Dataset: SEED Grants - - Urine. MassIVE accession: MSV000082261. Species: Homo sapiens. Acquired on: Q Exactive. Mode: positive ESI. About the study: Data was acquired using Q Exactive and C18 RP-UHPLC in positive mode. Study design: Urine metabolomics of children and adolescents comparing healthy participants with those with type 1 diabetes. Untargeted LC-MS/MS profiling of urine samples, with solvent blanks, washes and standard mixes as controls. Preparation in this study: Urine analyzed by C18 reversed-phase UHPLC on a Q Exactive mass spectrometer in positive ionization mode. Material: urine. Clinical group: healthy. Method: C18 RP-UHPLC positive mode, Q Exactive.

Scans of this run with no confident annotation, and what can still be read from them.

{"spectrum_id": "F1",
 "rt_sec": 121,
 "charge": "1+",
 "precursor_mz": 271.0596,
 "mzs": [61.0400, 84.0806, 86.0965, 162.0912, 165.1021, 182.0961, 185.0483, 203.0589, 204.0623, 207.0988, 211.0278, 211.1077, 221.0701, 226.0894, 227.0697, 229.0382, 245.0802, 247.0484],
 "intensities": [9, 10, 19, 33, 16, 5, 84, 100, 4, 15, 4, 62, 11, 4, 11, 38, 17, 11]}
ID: Mass differences fit CO2 to 227.0697. Small ions: 86.0965 C5H12N+, 84.0806 C5H10N+.

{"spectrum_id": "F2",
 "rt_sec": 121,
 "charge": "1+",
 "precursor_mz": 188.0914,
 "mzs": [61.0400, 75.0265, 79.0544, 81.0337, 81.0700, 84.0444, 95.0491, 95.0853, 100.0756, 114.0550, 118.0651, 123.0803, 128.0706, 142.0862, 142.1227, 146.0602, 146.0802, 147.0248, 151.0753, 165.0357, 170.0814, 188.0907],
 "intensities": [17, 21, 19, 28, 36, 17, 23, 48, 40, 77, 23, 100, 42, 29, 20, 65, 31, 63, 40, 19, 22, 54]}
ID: Likely formula C8H13NO4 ([M+H]+, ion C8H14NO4+).
Peaks: 188.0907 C8H14NO4+ (precursor); 170.0814 C8H12NO3+ loss of H2O; 146.0802 C6H12NO3+ loss of C2H2O; 142.0862 C7H12NO2+ loss of CH2O2; 128.0706 C6H10NO2+ loss of C2H4O2; 114.0550 C5H8NO2+ loss of C3H6O2; 100.0756 C5H10NO+ loss of C3H4O3; 95.0853 C7H11+ loss of CH3NO4; 95.0491 C6H7O+ loss of C2H7NO3; 84.0444 C4H6NO+; 81.0700 C6H9+; 81.0337 C5H5O+; 79.0544 C6H7+

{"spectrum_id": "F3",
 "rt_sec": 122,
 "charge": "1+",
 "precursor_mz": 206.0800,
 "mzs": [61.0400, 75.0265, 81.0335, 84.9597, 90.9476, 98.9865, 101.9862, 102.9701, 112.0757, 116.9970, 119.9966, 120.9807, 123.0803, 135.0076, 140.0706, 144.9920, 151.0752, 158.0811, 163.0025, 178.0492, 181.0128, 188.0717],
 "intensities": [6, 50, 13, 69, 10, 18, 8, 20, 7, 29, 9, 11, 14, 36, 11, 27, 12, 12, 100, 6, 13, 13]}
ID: Small ions: 158.0811 C7H12NO3+, 140.0706 C7H10NO2+, 123.0803 C8H11O+, 112.0757 C6H10NO+, 81.0335 C5H5O+.

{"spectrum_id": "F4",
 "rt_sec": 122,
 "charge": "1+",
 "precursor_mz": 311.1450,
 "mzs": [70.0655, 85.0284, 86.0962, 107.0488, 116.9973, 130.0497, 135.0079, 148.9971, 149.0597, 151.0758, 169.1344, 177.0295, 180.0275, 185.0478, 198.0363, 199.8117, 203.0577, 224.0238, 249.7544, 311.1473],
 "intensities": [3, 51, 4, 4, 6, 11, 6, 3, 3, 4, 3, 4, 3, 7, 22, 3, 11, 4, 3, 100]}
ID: Tentative composition C14H24NaO6+. Another ion of the same compound would help confirm this.
Peaks: 311.1473 C14H24NaO6+ (precursor); 151.0758 C9H11O2+; 149.0597 C9H9O2+; 107.0488 C7H7O+; 85.0284 C4H5O2+

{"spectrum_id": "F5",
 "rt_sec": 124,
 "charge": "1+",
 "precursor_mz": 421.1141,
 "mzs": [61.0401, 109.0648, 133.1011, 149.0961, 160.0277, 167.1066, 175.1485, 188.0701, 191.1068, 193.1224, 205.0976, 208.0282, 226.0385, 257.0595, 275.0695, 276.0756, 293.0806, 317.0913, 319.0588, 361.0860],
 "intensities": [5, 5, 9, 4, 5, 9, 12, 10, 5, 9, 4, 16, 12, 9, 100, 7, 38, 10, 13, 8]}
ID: Small ions: 133.1011 C10H13+, 109.0648 C7H9O+.

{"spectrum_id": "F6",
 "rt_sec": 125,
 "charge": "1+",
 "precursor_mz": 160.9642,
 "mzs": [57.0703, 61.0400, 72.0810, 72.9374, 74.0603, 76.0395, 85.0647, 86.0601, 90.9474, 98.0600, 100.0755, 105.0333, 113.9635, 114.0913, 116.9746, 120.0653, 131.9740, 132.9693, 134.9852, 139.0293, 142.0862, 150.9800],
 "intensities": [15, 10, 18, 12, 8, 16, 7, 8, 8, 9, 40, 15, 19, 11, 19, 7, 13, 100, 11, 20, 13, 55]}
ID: Mass differences fit CO to 132.9693, CO2 to 116.9746.

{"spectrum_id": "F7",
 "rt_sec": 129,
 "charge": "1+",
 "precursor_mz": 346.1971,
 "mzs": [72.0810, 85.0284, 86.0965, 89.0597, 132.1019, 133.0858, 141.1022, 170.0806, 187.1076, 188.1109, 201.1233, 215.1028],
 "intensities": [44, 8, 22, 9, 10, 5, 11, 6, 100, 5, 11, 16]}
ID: Tentatively Asp-Val-Leu, CC(C)CC(NC(=O)C(NC(=O)C(N)CC(=O)O)C(C)C)C(=O)O or a related isomer (C15H27N3O6, [M+H]+).
Peaks: 215.1028 C9H15N2O4+; 201.1233 C9H17N2O3+; 187.1076 C8H15N2O3+; 170.0806 C8H12NO3+; 141.1022 C7H13N2O+; 133.0858 C6H13O3+; 132.1019 C6H14NO2+; 89.0597 C4H9O2+; 86.0965 C5H12N+; 85.0284 C4H5O2+; 72.0810 C4H10N+

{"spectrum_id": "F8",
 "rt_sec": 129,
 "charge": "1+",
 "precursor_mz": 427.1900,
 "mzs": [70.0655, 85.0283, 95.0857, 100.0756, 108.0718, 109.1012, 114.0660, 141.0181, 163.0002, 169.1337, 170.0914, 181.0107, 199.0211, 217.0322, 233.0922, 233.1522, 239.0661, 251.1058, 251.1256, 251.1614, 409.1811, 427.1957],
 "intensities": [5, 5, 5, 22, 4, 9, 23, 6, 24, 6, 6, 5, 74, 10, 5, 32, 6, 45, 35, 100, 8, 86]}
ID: Small ions: 169.1337 C9H17N2O+, 114.0660 C4H8N3O+, 109.1012 C8H13+, 100.0756 C5H10NO+, 70.0655 C4H8N+.
